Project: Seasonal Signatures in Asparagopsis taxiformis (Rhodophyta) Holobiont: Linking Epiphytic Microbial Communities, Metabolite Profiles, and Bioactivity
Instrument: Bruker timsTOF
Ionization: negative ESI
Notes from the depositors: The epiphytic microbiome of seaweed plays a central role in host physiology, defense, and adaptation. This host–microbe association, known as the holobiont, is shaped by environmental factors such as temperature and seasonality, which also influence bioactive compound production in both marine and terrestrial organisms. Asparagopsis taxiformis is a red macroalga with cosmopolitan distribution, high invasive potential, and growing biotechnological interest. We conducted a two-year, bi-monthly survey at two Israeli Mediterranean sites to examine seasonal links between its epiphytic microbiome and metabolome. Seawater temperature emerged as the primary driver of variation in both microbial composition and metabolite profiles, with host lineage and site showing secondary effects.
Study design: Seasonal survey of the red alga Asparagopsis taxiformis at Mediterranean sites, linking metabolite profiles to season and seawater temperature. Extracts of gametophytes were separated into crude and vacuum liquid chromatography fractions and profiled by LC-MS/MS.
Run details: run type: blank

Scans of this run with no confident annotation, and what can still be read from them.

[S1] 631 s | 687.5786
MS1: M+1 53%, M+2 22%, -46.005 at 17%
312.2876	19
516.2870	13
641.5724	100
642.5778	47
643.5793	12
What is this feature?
Tentative composition C40H79O8-. This scan alone may not settle the call.
Peaks:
  641.5724 C39H77O6- loss of CH2O2

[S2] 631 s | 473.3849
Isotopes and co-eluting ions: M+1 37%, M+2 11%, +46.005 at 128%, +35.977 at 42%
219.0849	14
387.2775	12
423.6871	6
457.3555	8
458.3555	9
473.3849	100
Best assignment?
Tentative composition C27H53O6-. This scan alone may not settle the call.

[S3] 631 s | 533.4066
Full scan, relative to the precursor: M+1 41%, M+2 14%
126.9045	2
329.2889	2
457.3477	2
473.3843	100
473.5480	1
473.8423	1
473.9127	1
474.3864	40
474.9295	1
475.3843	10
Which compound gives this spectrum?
Tentative composition C29H57O8-. This ion alone may not settle the call.
Peaks:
  473.3843 C27H53O6- loss of C2H4O2

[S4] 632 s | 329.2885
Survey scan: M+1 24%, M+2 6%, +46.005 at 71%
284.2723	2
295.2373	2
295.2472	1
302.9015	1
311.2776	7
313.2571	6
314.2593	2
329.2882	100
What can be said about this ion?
Tentative composition C20H41OS-. This scan alone may not settle the call.
Peaks:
  295.2472 C19H35S- loss of CH6O
  311.2776 C20H39S- loss of H2O
  313.2571 C19H37OS- loss of CH4
  329.2882 precursor

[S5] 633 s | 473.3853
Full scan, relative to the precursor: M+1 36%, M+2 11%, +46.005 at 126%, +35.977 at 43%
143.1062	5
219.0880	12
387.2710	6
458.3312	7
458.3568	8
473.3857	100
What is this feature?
Tentative composition C27H53O6-. This scan alone may not settle the call.

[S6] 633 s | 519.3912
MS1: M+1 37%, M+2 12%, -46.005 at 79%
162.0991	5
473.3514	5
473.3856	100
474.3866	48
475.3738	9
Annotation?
Ion formula C28H55O8-; adduct and structure open. This scan alone may not settle the call.
Peaks:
  473.3856 C27H53O6- loss of CH2O2

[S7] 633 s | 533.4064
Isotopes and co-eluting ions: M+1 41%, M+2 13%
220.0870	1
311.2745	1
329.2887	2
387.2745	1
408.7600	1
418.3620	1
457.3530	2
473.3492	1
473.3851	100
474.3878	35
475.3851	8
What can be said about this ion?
Tentative composition C29H57O8-. This ion alone may not settle the call.
Peaks:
  473.3851 C27H53O6- loss of C2H4O2

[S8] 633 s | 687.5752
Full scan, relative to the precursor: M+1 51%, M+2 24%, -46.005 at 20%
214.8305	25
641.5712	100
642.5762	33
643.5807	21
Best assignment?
Reads as inorganic or metal-containing ion.

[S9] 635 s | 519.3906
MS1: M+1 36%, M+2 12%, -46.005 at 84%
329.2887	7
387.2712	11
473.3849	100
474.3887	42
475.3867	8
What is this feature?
Ion formula C28H55O8-; adduct and structure open. This scan alone may not settle the call.
Peaks:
  473.3849 C27H53O6- loss of CH2O2

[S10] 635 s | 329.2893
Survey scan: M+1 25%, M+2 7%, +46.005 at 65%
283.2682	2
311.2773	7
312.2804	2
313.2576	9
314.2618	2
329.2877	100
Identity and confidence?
Tentative composition C19H38NO3-. What was isolated is the M+1 isotope of that ion.

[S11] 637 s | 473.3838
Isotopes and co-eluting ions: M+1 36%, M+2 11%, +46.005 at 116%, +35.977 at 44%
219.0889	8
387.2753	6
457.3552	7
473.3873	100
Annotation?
Tentative composition C27H53O6-. This scan alone may not settle the call.
Peaks:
  387.2753 C21H39O6- loss of C6H14
  457.3552 C26H49O6- loss of CH4
  473.3873 precursor

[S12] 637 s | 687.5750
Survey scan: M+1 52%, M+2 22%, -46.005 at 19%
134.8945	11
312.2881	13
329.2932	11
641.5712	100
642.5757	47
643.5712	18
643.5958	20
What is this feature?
Reads as inorganic or metal-containing ion.

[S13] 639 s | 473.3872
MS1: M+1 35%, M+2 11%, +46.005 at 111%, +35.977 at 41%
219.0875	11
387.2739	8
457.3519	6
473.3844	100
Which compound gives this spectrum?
Ion formula C27H53O6-; adduct and structure open. This scan alone may not settle the call.
Peaks:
  219.0875 C9H15O6-
  387.2739 C21H39O6- loss of C6H14
  457.3519 C26H49O6- loss of CH4
  473.3844 precursor

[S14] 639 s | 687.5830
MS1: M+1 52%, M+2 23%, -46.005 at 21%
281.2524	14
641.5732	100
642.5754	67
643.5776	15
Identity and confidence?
Reads as inorganic or metal-containing ion.

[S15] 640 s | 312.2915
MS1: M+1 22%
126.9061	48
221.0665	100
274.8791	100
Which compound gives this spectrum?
Ion formula C19H38NO2-; adduct and structure open. This scan alone may not settle the call. Some main peaks are unassigned, so the spectrum may be mixed.

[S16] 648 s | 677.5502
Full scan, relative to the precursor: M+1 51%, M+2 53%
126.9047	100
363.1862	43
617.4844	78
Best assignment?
Tentative composition C39H78ClO6-. This ion alone may not settle the call. Some main peaks are unassigned, so the spectrum may be mixed.

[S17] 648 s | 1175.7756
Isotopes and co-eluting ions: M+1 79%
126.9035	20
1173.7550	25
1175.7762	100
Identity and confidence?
Ion formula C73H107O12-; adduct and structure open. This scan alone may not settle the call.

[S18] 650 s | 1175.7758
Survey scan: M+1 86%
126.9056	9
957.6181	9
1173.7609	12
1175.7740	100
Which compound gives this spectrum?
Ion formula C73H107O12-; adduct and structure open. This scan alone may not settle the call.

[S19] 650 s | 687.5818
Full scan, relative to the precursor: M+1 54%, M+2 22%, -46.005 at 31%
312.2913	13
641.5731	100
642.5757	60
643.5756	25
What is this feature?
Reads as inorganic or metal-containing ion.
